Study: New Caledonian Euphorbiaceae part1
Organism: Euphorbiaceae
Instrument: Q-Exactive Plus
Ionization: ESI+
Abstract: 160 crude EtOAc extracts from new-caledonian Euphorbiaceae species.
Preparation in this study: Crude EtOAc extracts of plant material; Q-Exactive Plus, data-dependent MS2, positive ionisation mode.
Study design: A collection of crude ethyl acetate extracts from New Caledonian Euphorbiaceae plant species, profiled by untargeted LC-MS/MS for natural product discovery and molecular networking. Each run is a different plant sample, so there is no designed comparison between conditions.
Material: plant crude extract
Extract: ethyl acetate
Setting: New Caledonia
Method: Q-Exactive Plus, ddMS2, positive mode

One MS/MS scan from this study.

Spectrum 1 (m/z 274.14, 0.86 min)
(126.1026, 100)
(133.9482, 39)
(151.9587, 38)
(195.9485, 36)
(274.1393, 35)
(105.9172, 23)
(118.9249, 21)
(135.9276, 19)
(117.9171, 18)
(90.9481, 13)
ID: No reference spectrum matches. No formula scored well.
